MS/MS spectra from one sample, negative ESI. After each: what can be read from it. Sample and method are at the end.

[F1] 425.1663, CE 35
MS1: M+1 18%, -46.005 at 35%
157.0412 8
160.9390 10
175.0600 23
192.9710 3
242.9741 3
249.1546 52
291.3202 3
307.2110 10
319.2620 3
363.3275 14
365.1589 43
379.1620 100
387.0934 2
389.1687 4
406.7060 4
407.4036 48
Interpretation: Ion formula probably C17H29O12-. tR 2160 s.

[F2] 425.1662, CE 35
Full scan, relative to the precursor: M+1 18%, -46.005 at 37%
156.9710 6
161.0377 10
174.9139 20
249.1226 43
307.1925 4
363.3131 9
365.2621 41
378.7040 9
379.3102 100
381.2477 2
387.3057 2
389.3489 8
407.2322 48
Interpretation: Ion formula probably C17H29O12-. This scan alone may not settle the call. Much of the strong signal is not assigned to this ion. tR 2161 s.

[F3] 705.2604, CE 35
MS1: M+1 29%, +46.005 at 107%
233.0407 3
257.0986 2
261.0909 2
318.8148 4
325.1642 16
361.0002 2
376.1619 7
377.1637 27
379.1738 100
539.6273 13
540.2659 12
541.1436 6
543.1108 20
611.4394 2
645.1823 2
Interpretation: Formula candidates: C35H40F3N2O10- 0.81. Top candidate: [M-H]- of C35H41F3N2O10. Assuming C35H40F3N2O10-: main product ions: 543.1108 C27H21F2O10-, 377.1637 C14H27F2O9-, 325.1642 C15H24F3O4-. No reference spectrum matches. tR 2161 s.

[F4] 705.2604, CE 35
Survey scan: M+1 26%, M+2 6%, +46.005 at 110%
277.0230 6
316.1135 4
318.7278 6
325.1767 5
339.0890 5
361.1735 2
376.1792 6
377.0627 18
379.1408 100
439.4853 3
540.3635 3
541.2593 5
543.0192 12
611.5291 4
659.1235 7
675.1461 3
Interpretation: Formula candidates: C25H46N4O17P- 0.69. Top candidate: [M-H]- of C25H47N4O17P. Assuming C25H46N4O17P-: assigned ions: 376.1792 C19H27N3O3P-, 325.1767 C16H25N2O5-, 277.0230 C8H10N2O7P-. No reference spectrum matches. tR 2164 s.

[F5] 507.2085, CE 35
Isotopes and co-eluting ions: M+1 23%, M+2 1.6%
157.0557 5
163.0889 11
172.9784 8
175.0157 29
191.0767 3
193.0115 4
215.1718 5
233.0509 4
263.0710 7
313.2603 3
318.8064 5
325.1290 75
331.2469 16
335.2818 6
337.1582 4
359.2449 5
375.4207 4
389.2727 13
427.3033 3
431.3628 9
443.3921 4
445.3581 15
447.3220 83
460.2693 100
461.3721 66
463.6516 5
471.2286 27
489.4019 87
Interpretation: Ion formula probably C22H35O13-. Much of the strong signal is not assigned to this ion. tR 2165 s.

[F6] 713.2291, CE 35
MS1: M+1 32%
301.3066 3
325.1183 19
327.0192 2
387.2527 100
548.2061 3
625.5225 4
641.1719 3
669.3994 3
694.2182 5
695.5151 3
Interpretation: Formula candidates: C26H42N4O17P- 0.13. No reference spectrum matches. tR 2167 s.

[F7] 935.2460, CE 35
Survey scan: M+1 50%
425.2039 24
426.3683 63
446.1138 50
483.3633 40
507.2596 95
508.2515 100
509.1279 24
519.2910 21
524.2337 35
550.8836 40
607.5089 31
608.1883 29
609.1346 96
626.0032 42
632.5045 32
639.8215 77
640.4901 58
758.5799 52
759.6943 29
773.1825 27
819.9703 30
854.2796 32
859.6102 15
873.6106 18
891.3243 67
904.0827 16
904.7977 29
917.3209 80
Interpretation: Ion formula probably C42H47O24-. Much of the strong signal is not assigned to this ion. tR 2169 s.

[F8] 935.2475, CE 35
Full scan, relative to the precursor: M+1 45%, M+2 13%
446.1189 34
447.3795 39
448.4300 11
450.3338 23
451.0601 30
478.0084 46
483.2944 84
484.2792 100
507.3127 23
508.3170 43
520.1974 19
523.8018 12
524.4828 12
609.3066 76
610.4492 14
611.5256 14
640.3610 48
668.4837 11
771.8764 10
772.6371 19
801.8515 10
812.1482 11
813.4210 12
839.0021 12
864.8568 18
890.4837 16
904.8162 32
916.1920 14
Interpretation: Ion formula probably C42H47O24-. tR 2171 s.

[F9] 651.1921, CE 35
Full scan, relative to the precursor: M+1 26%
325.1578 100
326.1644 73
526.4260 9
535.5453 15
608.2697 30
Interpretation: Ion formula probably C30H35O16-. This scan alone may not settle the call. tR 2174 s.

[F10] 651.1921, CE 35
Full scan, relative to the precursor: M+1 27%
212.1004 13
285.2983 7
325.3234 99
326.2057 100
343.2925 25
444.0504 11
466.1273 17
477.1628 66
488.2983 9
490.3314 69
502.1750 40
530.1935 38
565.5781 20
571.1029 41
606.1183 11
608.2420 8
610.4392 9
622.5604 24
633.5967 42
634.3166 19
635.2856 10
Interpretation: Ion formula probably C30H35O16-. This scan alone may not settle the call. Much of the strong signal is not assigned to this ion. tR 2176 s.

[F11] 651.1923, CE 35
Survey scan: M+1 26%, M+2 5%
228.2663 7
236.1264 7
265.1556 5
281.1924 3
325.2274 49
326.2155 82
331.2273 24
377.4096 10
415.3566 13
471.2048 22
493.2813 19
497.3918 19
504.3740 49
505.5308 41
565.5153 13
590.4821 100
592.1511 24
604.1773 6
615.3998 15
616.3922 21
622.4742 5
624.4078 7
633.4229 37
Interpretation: Ion formula probably C30H35O16-. This scan alone may not settle the call. Much of the strong signal is not assigned to this ion. tR 2179 s.

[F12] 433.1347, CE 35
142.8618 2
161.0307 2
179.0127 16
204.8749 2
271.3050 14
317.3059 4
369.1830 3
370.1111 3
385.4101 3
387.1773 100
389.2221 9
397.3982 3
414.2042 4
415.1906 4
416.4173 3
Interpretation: Ion formula probably C18H25O12-. Much of the strong signal is not assigned to this ion. The spectrum may be mixed. tR 2183 s.

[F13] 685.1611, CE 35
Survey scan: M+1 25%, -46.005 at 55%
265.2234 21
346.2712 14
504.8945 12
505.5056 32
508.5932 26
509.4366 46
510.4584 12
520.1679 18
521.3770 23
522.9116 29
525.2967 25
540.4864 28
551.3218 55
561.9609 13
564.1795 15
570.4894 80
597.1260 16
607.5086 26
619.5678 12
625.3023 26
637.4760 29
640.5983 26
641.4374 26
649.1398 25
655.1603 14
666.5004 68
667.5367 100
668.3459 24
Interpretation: Ion formula probably C29H33O19-. Much of the strong signal is not assigned to this ion. tR 2187 s.

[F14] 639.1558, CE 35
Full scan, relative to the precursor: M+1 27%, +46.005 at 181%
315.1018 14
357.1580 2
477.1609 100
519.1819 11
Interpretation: Ion formula probably C28H31O17-. tR 2188 s.

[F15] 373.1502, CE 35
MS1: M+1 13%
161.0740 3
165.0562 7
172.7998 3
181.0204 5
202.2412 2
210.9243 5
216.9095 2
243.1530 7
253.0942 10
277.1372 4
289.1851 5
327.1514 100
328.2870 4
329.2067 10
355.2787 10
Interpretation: Ion formula probably C17H25O9-. Much of the strong signal is not assigned to this ion. tR 2188 s.

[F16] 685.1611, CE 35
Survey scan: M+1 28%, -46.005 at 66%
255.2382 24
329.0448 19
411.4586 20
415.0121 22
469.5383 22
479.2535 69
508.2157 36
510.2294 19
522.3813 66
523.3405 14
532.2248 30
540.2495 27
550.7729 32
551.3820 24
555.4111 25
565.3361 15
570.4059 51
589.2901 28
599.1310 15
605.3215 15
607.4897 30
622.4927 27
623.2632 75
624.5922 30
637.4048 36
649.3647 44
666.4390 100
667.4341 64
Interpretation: Ion formula probably C29H33O19-. Much of the strong signal is not assigned to this ion. tR 2189 s.

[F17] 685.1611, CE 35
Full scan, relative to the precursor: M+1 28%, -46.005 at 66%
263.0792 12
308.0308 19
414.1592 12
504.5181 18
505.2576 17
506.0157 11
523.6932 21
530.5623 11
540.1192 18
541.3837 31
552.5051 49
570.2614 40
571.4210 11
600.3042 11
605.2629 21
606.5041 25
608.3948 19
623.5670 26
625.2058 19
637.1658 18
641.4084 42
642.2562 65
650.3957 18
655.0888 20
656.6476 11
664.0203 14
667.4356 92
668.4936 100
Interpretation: Ion formula probably C29H33O19-. Much of the strong signal is not assigned to this ion. tR 2190 s.

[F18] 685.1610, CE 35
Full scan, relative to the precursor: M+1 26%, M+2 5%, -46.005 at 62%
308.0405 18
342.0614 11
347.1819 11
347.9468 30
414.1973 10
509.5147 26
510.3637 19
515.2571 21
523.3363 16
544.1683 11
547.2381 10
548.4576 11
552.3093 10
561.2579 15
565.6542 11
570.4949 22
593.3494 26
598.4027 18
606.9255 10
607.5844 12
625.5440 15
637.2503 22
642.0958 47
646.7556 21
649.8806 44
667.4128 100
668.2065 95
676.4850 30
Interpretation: Ion formula probably C29H33O19-. Much of the strong signal is not assigned to this ion. tR 2191 s.

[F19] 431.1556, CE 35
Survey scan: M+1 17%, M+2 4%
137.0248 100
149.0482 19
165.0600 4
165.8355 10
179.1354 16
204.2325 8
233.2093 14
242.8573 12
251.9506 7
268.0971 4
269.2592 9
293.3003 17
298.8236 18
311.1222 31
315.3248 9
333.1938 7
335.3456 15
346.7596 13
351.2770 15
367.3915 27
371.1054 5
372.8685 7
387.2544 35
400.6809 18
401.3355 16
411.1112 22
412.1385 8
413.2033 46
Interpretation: Ion formula probably C19H27O11-. Much of the strong signal is not assigned to this ion. tR 2192 s.

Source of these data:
Listed for the study as a whole: Petroselinum crispum, blank sample
Instrument: LTQ-FT (Thermo Fisher Scientific)
Run details: tissue: shoot; organism: Petroselinum crispum; cultivar: Paramount; treatment: cultivation shelf grown, 34S labeled
Dataset: LC-MS analysis of parsley
Accession: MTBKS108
